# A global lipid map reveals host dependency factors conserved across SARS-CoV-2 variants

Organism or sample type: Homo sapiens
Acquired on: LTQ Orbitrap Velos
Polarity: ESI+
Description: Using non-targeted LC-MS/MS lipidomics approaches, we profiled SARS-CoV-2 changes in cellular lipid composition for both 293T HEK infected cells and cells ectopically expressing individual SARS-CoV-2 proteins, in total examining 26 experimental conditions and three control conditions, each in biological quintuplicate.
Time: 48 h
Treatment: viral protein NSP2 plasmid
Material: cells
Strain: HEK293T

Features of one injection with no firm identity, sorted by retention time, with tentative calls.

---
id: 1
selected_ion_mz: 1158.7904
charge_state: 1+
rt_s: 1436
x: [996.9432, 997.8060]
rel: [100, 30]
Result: Ion formula probably C60H113NNaO18+. This ion alone may not settle the call.

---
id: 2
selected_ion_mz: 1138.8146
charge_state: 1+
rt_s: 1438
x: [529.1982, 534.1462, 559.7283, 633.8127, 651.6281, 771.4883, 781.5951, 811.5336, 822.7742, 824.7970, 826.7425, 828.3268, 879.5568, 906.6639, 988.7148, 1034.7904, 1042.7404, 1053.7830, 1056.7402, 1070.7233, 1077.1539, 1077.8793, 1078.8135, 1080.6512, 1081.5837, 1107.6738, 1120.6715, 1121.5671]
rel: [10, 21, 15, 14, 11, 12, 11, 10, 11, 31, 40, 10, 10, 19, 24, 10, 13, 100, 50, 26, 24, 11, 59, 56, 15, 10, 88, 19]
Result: Ion formula probably C60H114NO18+. What was isolated is the M+2 isotope of that ion.

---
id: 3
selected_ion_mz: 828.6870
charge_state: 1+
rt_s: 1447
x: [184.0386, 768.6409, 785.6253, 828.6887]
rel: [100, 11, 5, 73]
ion: ["C4H11NO5P+", null, null, "precursor"]
Result: C48H95NO7P+; most likely C48H94NO7P as [M+H]+. No structure assigned. A better scan would help confirm this.

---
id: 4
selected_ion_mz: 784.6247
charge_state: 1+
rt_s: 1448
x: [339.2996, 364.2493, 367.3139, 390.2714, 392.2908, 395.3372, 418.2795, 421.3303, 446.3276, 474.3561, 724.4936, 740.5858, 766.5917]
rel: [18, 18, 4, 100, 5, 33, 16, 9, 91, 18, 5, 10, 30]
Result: Ion formula probably C45H87NO7P+. A better scan would help confirm this.

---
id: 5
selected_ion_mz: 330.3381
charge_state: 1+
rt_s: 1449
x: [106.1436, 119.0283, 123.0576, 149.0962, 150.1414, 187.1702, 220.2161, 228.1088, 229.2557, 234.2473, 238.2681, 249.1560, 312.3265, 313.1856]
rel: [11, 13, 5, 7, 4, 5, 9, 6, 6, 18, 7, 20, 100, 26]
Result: Composition C20H44NO2+; not identified further.

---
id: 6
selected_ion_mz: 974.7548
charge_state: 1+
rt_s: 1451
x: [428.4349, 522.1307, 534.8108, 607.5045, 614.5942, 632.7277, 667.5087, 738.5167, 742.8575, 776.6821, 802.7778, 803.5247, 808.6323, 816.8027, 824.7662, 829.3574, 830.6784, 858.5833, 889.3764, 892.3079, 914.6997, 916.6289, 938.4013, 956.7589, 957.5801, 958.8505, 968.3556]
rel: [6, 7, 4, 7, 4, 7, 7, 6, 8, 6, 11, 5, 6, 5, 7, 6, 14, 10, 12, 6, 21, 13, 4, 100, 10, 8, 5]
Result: Ion formula probably C54H104NO13+. A better scan would help confirm this.

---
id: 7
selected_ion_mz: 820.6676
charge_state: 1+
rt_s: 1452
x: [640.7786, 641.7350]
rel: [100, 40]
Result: Ion formula probably C47H91NNaO8+. This ion alone may not settle the call.

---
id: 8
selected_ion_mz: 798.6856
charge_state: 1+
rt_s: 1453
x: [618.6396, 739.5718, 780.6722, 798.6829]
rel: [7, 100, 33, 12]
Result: Ion formula probably C47H92NO8+. Much of the strong signal is not assigned to this ion.

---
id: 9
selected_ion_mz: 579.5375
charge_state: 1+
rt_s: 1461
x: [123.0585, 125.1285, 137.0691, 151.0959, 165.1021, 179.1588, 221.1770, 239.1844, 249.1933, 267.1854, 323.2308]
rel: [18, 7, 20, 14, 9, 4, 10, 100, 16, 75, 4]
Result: Composition C37H71O4+; not identified further. A better scan would help confirm this. Much of the strong signal is not assigned to this ion.

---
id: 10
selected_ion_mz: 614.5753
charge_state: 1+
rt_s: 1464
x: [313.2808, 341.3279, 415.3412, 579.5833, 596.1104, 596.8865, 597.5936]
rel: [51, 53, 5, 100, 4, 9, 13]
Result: Ion formula probably C37H76NO5+. Much of the strong signal is not assigned to this ion.

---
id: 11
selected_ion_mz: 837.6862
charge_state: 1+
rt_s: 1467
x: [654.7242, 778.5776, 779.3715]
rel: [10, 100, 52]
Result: Ion formula probably C47H95N2NaO6P+. A better scan would help confirm this. Much of the strong signal is not assigned to this ion.

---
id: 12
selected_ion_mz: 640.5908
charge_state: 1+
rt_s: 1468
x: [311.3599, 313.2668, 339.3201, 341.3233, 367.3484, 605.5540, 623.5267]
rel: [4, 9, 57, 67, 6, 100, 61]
ion: [null, null, null, "C25H41+", null, "C39H73O4+ (H2O + NH3 lost)", null]
Result: Ion formula probably C39H78NO5+.

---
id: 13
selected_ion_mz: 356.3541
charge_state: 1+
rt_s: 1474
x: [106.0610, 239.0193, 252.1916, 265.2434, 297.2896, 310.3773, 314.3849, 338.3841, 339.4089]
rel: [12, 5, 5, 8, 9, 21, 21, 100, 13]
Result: Ion formula probably C22H46NO2+. Much of the strong signal is not assigned to this ion.

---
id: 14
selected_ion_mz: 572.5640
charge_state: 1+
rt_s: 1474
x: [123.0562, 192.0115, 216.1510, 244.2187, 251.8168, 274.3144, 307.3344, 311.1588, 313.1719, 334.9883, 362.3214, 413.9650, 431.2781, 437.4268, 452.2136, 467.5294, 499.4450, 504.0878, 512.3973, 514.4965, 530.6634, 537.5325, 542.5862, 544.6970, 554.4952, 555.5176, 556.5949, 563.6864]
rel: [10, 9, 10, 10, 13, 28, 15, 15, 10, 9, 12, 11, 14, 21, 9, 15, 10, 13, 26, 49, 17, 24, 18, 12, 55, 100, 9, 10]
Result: Ion formula probably C35H74NO4+. A better scan would help confirm this.

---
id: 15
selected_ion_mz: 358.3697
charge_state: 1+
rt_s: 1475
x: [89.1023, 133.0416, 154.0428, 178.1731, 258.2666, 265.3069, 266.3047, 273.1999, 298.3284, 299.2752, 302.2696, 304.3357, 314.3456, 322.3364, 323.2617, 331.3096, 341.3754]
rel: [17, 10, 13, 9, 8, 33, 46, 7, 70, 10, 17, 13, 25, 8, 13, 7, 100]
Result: Ion formula probably C22H48NO2+. Much of the strong signal is not assigned to this ion.

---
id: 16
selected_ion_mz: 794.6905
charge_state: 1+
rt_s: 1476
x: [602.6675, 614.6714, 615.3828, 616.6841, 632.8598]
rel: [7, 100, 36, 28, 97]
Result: Composition C48H92NO7+; not identified further. A better scan would help confirm this. Much of the strong signal is not assigned to this ion.

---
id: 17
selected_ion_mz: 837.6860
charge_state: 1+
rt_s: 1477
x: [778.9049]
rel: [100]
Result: Ion formula probably C47H95N2NaO6P+. A better scan would help confirm this.

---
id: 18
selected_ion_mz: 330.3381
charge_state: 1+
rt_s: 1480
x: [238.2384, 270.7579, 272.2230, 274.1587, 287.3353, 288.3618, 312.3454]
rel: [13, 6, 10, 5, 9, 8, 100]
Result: Ion formula probably C20H44NO2+. Much of the strong signal is not assigned to this ion.

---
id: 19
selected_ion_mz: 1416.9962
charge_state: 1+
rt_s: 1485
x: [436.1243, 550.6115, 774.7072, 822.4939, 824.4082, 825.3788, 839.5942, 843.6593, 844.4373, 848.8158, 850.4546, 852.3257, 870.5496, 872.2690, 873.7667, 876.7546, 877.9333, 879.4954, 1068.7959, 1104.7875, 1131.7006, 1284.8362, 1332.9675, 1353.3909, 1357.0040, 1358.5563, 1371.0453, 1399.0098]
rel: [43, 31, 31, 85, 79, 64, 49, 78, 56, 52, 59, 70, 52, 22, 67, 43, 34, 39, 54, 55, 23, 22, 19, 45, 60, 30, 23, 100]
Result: Ion formula probably C77H144NO17P2+.
